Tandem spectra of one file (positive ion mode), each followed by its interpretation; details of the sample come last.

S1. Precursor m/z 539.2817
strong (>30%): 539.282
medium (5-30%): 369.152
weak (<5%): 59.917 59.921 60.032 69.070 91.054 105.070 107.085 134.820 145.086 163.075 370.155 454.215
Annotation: Low-mass fragments fit 145.086 C7H13O3+, 107.085 C8H11+, 105.070 C8H9+, 91.054 C7H7+, 69.070 C5H9+. tR 7.2 min. Collision energy 60.

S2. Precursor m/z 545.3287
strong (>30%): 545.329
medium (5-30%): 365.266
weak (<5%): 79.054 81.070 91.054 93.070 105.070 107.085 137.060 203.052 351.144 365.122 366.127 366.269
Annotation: Precursor loses C6H12O6 to 365.266. Best ion formula, uncertain: C26H50NaO10+. A better scan would help confirm this. tR 7.1 min. Collision energy 60.

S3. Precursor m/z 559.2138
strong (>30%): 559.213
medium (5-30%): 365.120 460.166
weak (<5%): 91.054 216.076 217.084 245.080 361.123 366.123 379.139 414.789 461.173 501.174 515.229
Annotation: Best ion formula, uncertain: C27H36NaO11+. This ion alone may not settle the call. tR 7.2 min. Collision energy 60.

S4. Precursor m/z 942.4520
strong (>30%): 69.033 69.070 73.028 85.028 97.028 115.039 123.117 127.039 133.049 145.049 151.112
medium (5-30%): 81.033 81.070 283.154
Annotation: Low-mass fragments fit 151.112 C10H15O+, 123.117 C9H15+, 97.028 C5H5O2+, 85.028 C4H5O2+, 73.028 C3H5O2+. tR 7.2 min. Collision energy 60.

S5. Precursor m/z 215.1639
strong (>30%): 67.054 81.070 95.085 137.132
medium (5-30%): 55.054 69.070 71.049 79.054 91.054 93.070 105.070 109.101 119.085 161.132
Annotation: Precursor loses 3 H2O to 161.132. Assigned ions: 137.132 C10H17+, 95.085 C7H11+, 81.070 C6H9+, 67.054 C5H7+. Ion C12H23O3+, likely [M+H]+ of C12H22O3; structure open. tR 7.1 min. Collision energy 60.

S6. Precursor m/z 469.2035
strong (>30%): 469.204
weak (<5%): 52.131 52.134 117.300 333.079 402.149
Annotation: Best ion formula, uncertain: C21H34NaO10+. tR 7.2 min. Collision energy 60.

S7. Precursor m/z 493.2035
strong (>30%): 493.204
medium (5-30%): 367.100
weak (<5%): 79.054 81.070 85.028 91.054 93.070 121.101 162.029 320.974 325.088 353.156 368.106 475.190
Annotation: Main product ions: 367.100 C15H20NaO9+, 353.156 C16H26NaO7+. Best ion formula, uncertain: C23H34NaO10+. tR 7.1 min. Collision energy 60.

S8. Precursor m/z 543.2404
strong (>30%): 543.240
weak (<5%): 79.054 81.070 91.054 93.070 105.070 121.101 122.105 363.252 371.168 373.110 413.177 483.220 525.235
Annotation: Precursor loses C2H4O2 to 483.220. Ion C24H40NaO12+, likely [M+Na]+ of C24H40O12; structure open. A better scan would help confirm this. tR 7.1 min. Collision energy 60.

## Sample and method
Sample origin: Quercus ilex
MS platform: Thermo Q Exactive Orbitrap
This injection: treatment: control (watered, not inoculated); method: positive mode; material: leaf; time: day 12; chromatography: Reversed phase; ACQUITY UPLC BEH C18 (100 x 2.1mm,1.7um)
Title: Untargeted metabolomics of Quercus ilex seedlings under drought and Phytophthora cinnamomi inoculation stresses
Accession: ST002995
